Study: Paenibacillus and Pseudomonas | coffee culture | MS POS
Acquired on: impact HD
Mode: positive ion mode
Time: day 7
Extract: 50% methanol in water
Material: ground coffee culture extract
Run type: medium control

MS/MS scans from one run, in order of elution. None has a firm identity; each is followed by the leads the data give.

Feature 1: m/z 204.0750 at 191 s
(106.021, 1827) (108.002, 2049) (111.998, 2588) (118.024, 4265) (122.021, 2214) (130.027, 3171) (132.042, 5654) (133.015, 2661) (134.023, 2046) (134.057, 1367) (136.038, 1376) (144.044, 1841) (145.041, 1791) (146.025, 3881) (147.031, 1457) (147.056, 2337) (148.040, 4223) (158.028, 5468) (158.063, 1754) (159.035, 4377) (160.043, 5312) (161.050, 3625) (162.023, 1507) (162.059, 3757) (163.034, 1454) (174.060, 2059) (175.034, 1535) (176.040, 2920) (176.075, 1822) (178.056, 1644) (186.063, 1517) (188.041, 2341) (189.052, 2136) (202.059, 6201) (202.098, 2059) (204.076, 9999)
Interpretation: Likely calcium adduct ion: CaC7H18NOS+. (p = 0.52)

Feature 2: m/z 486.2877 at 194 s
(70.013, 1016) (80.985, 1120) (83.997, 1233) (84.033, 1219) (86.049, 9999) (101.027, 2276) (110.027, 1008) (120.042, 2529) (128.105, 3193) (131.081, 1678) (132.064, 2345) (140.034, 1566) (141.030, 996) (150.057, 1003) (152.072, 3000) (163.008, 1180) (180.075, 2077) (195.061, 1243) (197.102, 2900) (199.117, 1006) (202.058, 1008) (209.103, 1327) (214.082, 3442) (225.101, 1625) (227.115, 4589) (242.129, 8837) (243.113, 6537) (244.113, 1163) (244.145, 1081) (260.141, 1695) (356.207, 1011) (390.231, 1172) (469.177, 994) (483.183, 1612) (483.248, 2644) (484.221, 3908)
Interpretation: Low-mass fragments fit 140.034 C6H6NO3+, 131.081 C5H11N2O2+.

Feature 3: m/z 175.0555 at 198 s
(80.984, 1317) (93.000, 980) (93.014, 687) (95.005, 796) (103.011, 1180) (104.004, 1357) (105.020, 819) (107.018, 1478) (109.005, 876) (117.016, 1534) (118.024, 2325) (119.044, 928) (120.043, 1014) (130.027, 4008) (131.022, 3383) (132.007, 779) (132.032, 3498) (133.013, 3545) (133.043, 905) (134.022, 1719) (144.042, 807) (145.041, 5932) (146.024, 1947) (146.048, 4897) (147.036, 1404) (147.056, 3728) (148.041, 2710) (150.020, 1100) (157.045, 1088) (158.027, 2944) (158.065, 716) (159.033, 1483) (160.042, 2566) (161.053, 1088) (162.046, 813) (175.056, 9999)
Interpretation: Mass differences fit NH3 to 158.027, H2O to 157.045.

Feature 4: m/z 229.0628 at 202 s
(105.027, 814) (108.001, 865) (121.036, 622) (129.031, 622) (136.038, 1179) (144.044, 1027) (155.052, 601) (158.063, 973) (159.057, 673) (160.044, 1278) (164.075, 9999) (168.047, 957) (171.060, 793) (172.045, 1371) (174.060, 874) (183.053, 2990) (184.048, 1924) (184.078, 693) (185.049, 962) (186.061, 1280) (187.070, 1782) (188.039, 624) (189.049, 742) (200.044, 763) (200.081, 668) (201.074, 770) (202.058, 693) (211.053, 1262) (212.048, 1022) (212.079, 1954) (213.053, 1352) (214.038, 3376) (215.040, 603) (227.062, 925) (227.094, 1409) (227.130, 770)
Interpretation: Ion formula probably C12H9N2O3+. This scan alone may not settle the call. Much of the strong signal is not assigned to this ion.

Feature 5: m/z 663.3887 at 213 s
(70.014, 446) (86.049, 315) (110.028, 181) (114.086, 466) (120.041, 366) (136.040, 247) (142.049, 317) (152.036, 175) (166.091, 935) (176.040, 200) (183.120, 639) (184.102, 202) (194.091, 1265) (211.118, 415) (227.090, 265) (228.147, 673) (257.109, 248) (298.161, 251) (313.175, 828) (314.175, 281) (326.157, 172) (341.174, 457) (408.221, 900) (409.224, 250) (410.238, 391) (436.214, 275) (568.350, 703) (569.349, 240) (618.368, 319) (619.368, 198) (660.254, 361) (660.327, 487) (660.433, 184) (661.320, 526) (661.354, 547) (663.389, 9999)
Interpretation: Mass differences fit CH3NO to 618.368. Low-mass fragments fit 142.049 C6H8NO3+.

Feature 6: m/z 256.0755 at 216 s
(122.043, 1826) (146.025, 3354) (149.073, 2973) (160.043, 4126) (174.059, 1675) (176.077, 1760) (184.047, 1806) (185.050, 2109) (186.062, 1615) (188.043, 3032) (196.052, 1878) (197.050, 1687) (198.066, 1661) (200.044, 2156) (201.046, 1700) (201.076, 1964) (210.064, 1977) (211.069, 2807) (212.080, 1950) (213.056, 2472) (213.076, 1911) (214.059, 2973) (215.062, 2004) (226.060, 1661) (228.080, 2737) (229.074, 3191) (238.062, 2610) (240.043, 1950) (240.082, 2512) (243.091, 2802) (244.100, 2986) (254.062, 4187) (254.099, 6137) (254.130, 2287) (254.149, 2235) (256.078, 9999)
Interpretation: Mass differences fit CO to 228.080, C2H4O2 to 196.052.

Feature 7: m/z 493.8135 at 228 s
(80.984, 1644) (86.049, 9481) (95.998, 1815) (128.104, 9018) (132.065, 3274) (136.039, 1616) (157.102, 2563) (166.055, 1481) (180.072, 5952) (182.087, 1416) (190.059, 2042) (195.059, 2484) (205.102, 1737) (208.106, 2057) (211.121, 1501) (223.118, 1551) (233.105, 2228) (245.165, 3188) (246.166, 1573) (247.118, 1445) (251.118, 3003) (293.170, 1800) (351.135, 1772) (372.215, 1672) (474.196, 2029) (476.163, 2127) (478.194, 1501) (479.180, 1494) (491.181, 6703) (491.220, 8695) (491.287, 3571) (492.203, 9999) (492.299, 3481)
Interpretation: Low-mass fragments fit 157.102 C12H13+, 132.065 C5H10NO3+.

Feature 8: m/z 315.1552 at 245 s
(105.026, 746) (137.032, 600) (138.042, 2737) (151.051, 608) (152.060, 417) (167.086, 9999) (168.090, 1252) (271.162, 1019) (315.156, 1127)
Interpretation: Ranked ion formulas (unconfirmed): C14H23N2O6+, score 0.15.

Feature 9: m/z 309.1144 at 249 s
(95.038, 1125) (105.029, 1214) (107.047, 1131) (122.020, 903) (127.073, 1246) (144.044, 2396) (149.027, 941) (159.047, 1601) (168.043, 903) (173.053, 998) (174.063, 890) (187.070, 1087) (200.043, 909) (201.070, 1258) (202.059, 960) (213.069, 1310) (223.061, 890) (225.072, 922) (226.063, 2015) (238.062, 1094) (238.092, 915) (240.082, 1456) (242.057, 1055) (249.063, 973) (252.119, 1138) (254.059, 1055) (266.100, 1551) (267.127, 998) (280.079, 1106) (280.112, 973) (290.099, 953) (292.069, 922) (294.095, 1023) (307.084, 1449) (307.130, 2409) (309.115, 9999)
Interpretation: Ion formula probably C19H17O4+. This scan alone may not settle the call.

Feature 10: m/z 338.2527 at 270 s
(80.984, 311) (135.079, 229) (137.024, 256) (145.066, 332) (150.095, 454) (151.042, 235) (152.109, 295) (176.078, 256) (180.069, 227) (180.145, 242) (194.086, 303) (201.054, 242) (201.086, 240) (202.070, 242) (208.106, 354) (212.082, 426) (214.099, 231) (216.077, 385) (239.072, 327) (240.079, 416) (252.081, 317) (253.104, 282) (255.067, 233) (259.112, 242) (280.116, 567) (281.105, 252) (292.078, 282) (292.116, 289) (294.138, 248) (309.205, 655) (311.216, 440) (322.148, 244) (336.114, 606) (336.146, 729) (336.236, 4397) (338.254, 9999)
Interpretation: Ion formula probably C20H36NOS+.

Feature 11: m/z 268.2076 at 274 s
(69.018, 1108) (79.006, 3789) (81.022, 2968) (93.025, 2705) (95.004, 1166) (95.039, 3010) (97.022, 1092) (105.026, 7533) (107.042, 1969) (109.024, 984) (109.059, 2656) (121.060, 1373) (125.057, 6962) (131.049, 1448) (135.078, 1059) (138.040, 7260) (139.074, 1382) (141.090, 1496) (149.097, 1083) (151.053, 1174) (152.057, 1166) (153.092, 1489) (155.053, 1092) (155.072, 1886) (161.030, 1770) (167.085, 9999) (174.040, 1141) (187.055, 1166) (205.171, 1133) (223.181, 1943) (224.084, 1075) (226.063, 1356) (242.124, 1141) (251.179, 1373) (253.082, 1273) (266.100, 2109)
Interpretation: Mass differences fit NH3 to 251.179.

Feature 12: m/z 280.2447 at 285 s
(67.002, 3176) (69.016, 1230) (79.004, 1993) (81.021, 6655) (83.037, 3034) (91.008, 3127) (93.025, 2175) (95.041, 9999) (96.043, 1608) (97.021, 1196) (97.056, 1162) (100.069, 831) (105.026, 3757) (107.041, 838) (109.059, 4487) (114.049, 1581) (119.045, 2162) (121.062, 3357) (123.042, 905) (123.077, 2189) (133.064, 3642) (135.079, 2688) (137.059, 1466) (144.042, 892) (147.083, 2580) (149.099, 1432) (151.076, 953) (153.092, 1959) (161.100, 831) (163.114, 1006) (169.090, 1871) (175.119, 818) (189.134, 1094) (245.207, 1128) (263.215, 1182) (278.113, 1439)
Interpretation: Mass differences fit H2O + NH3 to 245.207.

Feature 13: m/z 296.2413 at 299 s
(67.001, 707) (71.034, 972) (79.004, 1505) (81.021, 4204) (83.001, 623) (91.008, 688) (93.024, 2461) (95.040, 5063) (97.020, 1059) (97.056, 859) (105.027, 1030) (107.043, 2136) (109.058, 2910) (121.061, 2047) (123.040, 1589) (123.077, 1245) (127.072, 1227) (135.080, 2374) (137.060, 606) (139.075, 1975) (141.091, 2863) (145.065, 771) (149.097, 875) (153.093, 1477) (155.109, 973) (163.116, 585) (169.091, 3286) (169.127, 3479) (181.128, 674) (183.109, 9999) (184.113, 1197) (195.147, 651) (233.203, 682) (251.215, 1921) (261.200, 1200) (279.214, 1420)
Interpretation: Mass differences fit NH3 to 279.214.

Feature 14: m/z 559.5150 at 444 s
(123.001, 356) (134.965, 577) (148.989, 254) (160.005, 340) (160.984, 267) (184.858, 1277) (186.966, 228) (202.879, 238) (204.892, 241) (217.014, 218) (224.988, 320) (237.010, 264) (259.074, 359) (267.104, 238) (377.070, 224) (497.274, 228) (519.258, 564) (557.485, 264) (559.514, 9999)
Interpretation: Reads as inorganic or metal-containing ion. This scan alone may not settle the call. (p = 0.77)

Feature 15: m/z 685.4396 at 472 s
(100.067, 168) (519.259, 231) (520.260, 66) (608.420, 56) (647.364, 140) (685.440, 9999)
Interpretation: Ion formula probably C42H63NaO4P+. This ion alone may not settle the call.

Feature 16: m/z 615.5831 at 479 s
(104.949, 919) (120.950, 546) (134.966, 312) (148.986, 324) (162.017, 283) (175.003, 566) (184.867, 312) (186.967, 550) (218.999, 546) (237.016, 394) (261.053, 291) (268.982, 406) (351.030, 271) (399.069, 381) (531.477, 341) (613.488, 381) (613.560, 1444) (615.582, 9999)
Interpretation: Reads as inorganic or metal-containing ion. This scan alone may not settle the call. (p = 0.61)
